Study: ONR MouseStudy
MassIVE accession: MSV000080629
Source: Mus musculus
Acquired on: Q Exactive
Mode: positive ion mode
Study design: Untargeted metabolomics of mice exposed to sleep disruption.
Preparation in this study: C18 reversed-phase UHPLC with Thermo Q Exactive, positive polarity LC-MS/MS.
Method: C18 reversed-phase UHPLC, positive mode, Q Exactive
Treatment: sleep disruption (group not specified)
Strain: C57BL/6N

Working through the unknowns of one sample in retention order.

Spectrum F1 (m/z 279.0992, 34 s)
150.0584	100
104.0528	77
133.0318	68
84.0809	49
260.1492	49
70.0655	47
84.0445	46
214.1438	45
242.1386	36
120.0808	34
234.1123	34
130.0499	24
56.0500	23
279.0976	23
[M+H]+ of C10H18N2O5S, probably gamma-Glutamylmethionine, CSCCC(NC(=O)CCC(N)C(=O)O)C(=O)O. Likely class: Carboxylic acids and derivatives.
Ranked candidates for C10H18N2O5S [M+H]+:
  gamma-Glutamylmethionine, CSCCC(NC(=O)CCC(N)C(=O)O)C(=O)O 89%
  not listed 11%

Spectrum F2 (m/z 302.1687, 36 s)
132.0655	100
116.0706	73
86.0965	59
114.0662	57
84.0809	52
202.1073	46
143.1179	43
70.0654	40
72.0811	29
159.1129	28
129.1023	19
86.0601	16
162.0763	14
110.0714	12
Small ions: 159.1129 C7H15N2O2+, 143.1179 C7H15N2O+, 132.0655 C5H10NO3+, 116.0706 C5H10NO2+, 86.0965 C5H12N+, 84.0809 C5H10N+, 72.0811 C4H10N+, 70.0654 C4H8N+. Commonly read as 86.0965 (leucine or isoleucine immonium), 84.0809 (lysine or pipecolate immonium), 70.0654 (proline immonium), though other structures fit. No formula scored well. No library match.

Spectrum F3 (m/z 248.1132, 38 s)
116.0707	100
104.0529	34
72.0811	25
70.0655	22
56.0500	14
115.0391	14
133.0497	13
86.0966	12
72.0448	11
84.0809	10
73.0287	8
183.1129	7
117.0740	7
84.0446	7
Precursor loses C5H8O4 to 116.0707, C6H8O6 to 72.0811. Likely formula C10H17NO6 ([M+H]+, ion C10H18NO6+). Likely class: Carboxylic acids and derivatives.
Ranked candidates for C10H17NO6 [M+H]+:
  O=C(O)C1CCCN1C1OCC(O)C(O)C1O 11%
  O=C(O)C1CCCN1C1OC(CO)C(O)C1O (in silico) 7%
  O=C(OC1C(CO)OC(O)C1O)C1CCCN1 5%
  not listed 77%

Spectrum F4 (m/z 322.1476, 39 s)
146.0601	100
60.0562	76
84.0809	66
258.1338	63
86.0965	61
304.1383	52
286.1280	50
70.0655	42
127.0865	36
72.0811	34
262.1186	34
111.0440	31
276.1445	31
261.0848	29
Precursor loses H2O to 304.1383. Ion formula probably C13H24NO8+. This scan alone may not settle the call.

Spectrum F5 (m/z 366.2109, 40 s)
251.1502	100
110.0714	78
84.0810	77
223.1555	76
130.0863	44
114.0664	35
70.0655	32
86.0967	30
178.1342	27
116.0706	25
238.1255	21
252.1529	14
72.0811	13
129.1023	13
Small ions: 130.0863 C6H12NO2+, 129.1023 C6H13N2O+, 116.0706 C5H10NO2+, 86.0967 C5H12N+, 84.0810 C5H10N+, 72.0811 C4H10N+, 70.0655 C4H8N+. Commonly read as 86.0967 (leucine or isoleucine immonium), 84.0810 (lysine or pipecolate immonium), 70.0655 (proline immonium), though other structures fit. No formula scored well. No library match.

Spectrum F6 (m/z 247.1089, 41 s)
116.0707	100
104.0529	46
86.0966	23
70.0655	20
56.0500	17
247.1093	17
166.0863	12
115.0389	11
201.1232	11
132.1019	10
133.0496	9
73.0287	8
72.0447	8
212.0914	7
Small ions: 115.0389 C5H7O3+, 73.0287 C3H5O2+, 72.0447 C3H6NO+, 70.0655 C4H8N+, 56.0500 C3H6N+. Commonly read as 70.0655 (proline immonium), though other structures fit. No formula scored well. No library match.

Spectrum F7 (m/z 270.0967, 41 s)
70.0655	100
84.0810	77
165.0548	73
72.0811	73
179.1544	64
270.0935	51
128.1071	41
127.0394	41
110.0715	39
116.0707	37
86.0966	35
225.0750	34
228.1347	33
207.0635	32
Precursor loses CH3NO to 225.0750. Ion formula probably C12H16NO6+.

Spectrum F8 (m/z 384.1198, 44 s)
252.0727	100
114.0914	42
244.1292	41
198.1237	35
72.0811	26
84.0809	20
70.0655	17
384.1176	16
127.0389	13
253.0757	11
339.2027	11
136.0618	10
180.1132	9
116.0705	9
Small ions: 116.0705 C5H10NO2+, 114.0914 C6H12NO+, 84.0809 C5H10N+, 72.0811 C4H10N+, 70.0655 C4H8N+. Commonly read as 84.0809 (lysine or pipecolate immonium), 70.0655 (proline immonium), though other structures fit. No formula scored well. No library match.

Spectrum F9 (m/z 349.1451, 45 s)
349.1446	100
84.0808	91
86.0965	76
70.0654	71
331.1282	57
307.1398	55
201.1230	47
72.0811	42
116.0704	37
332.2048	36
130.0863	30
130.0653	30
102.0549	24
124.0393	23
Small ions: 130.0863 C6H12NO2+, 130.0653 C9H8N+, 116.0704 C5H10NO2+, 102.0549 C4H8NO2+, 86.0965 C5H12N+, 84.0808 C5H10N+, 72.0811 C4H10N+, 70.0654 C4H8N+. Commonly read as 130.0653 (indole methylene), 86.0965 (leucine or isoleucine immonium), 84.0808 (lysine or pipecolate immonium), though other structures fit. No formula scored well. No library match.

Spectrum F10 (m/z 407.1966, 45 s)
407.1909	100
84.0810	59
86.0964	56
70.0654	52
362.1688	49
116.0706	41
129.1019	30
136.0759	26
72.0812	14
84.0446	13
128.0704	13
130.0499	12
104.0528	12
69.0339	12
Small ions: 136.0759 C8H10NO+, 130.0499 C5H8NO3+, 116.0706 C5H10NO2+, 86.0964 C5H12N+, 84.0810 C5H10N+, 84.0446 C4H6NO+, 72.0812 C4H10N+, 70.0654 C4H8N+. Commonly read as 136.0759 (tyrosine immonium), 86.0964 (leucine or isoleucine immonium), 84.0810 (lysine or pipecolate immonium), though other structures fit. Tentative formulas, best first: C24H27N2O4+ 0.74. The first would be C24H26N2O4 as [M+H]+. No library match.

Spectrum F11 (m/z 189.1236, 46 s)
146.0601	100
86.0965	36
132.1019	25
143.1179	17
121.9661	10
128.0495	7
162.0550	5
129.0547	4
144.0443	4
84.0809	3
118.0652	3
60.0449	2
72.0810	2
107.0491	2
Precursor loses CH2O2 to 143.1179. Likely formula C8H16N2O3 ([M+H]+, ion C8H17N2O3+). Some main peaks are unassigned, so the spectrum may be mixed.

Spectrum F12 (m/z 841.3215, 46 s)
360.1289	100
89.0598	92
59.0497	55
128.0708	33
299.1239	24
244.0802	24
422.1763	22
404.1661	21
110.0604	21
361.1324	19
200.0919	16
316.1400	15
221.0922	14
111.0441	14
Small ions: 128.0708 C6H10NO2+, 111.0441 C6H7O2+, 110.0604 C6H8NO+, 89.0598 C4H9O2+, 59.0497 C3H7O+. Commonly read as 89.0598 (polyethylene glycol unit), though other structures fit. No formula scored well. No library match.

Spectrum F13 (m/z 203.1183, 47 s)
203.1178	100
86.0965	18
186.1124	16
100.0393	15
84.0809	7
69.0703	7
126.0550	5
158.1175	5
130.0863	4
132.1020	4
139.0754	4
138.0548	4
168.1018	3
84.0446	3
Small ions: 84.0809 C5H10N+, 84.0446 C4H6NO+, 69.0703 C5H9+. Commonly read as 84.0809 (lysine or pipecolate immonium), 84.0446 (glutamate or glutamine fragment), though other structures fit. No formula scored well. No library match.

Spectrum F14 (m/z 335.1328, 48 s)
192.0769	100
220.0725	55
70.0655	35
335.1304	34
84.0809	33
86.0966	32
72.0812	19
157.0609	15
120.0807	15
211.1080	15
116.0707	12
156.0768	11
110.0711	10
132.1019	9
Small ions: 157.0609 C6H9N2O3+, 120.0807 C8H10N+, 116.0707 C5H10NO2+, 110.0711 C5H8N3+, 86.0966 C5H12N+, 84.0809 C5H10N+, 72.0812 C4H10N+, 70.0655 C4H8N+. Commonly read as 120.0807 (phenylalanine immonium), 86.0966 (leucine or isoleucine immonium), 84.0809 (lysine or pipecolate immonium), though other structures fit. No formula scored well. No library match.

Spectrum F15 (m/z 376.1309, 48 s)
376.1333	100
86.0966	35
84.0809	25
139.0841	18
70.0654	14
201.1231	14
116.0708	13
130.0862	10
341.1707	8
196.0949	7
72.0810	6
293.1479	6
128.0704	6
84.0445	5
Small ions: 116.0708 C5H10NO2+, 86.0966 C5H12N+, 84.0809 C5H10N+, 84.0445 C4H6NO+, 72.0810 C4H10N+, 70.0654 C4H8N+. Commonly read as 86.0966 (leucine or isoleucine immonium), 84.0809 (lysine or pipecolate immonium), 84.0445 (glutamate or glutamine fragment), though other structures fit. No formula scored well. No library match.

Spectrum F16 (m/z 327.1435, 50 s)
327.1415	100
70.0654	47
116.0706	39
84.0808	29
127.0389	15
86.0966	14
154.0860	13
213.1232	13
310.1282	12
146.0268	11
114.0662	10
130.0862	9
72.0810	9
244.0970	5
Small ions: 116.0706 C5H10NO2+, 86.0966 C5H12N+, 84.0808 C5H10N+, 72.0810 C4H10N+, 70.0654 C4H8N+. Commonly read as 86.0966 (leucine or isoleucine immonium), 84.0808 (lysine or pipecolate immonium), 70.0654 (proline immonium), though other structures fit. No formula scored well. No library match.

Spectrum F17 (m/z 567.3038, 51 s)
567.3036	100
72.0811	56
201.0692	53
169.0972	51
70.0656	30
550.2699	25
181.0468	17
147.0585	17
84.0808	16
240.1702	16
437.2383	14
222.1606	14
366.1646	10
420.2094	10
Small ions: 84.0808 C5H10N+, 72.0811 C4H10N+, 70.0656 C4H8N+. Commonly read as 84.0808 (lysine or pipecolate immonium), 70.0656 (proline immonium), though other structures fit. No formula scored well. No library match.

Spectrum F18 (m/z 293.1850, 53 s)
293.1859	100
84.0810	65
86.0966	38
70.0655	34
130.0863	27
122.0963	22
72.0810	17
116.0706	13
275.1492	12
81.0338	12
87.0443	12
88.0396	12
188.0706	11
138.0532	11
Ion formula probably C16H25N2O3+.

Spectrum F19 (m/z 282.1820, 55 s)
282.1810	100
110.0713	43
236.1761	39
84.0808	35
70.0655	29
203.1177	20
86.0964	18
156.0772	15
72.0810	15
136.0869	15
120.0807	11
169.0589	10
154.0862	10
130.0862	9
Precursor loses CH2O2 to 236.1761. Likely formula C14H23N3O3 ([M+H]+, ion C14H24N3O3+). Likely class: Carboxylic acids and derivatives.
Ranked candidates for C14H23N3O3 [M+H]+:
  His-C8:0, CCCCCCCC(=O)NC(Cc1ncc[nH]1)C(=O)O 15%
  3-(1H-imidazol-5-yl)-2-(octanoylamino)propanoic acid, CCCCCCCC(=O)NC(Cc1cnc[nH]1)C(=O)O 5%
  not listed 80%

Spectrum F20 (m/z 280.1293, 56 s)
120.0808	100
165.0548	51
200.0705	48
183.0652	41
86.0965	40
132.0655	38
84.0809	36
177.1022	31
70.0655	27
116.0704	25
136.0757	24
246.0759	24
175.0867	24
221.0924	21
Tentatively asparaginyl-phenylalanine, NC(=O)CC(N)C(=O)NC(Cc1ccccc1)C(=O)O or a related isomer (C13H17N3O4, [M+H]+). Likely class: Carboxylic acids and derivatives.
Ranked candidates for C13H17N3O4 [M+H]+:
  asparaginyl-phenylalanine, NC(=O)CC(N)C(=O)NC(Cc1ccccc1)C(=O)O 55%
  not listed 45%

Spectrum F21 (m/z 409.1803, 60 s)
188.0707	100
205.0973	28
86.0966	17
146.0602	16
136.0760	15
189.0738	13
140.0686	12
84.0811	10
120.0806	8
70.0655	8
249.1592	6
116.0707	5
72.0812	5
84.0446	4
Small ions: 136.0760 C8H10NO+, 120.0806 C8H10N+, 116.0707 C5H10NO2+, 86.0966 C5H12N+, 84.0811 C5H10N+, 70.0655 C4H8N+. Commonly read as 136.0760 (tyrosine immonium), 86.0966 (leucine or isoleucine immonium), though other structures fit. No formula scored well. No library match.

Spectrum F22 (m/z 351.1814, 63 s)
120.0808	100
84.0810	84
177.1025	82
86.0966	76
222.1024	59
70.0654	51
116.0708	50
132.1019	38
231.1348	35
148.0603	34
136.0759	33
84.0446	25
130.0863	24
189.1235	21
Small ions: 136.0759 C8H10NO+, 130.0863 C6H12NO2+, 120.0808 C8H10N+, 116.0708 C5H10NO2+, 86.0966 C5H12N+, 84.0810 C5H10N+, 84.0446 C4H6NO+, 70.0654 C4H8N+. Commonly read as 136.0759 (tyrosine immonium), 120.0808 (phenylalanine immonium), 86.0966 (leucine or isoleucine immonium), though other structures fit. No formula scored well. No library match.

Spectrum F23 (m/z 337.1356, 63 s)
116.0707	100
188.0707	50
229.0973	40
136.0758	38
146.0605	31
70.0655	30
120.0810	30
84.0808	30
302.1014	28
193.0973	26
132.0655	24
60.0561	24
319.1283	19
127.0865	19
Small ions: 136.0758 C8H10NO+, 132.0655 C5H10NO3+, 120.0810 C8H10N+, 116.0707 C5H10NO2+, 84.0808 C5H10N+, 70.0655 C4H8N+. Commonly read as 136.0758 (tyrosine immonium), 120.0810 (phenylalanine immonium), 84.0808 (lysine or pipecolate immonium), though other structures fit. No formula scored well. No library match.

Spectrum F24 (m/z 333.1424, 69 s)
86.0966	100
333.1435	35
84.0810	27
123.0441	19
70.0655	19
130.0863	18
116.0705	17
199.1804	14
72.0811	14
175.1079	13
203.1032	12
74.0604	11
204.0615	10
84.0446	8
Ion formula probably C15H22N2NaO5+. This ion alone may not settle the call.

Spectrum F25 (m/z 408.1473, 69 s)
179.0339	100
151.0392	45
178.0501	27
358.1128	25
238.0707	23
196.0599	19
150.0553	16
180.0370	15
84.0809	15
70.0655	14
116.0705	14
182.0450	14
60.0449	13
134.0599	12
Likely formula C16H25NO11 ([M+H]+, ion C16H26NO11+). Likely class: Organooxygen compounds.
Ranked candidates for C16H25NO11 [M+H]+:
  COC1(C(=O)O)CC(O)C(NC(C)=O)C(C(OC(C)=O)C(O)COC(C)=O)O1 (in silico) 8%
  COC1(C(=O)O)CC(OC(C)=O)C(NC(C)=O)C(C(O)C(O)COC(C)=O)O1 4%
  not listed 88%

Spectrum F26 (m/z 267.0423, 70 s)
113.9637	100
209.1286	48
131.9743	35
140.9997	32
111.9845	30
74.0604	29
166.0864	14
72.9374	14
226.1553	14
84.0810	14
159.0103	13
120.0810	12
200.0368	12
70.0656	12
Reads as iron adduct ion (FeC10H15N2O3+).

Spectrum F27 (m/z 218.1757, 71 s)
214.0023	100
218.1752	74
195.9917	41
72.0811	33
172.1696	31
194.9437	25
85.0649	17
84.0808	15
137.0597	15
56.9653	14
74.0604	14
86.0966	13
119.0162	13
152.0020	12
Precursor loses CH2O2 to 172.1696. Ion formula probably C11H24NO3+. This scan alone may not settle the call. Some main peaks are unassigned, so the spectrum may be mixed.

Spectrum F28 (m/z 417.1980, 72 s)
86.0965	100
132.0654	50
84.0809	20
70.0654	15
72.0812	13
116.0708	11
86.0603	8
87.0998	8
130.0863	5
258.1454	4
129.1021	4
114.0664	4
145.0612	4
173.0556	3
Likely formula C17H28N4O8 ([M+H]+, ion C17H29N4O8+).

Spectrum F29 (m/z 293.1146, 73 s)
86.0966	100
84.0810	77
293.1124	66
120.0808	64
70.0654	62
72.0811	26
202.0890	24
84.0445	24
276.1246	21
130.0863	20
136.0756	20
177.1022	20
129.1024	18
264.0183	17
Likely formula C14H16N2O5 ([M+H]+, ion C14H17N2O5+). Likely class: Carboxylic acids and derivatives.
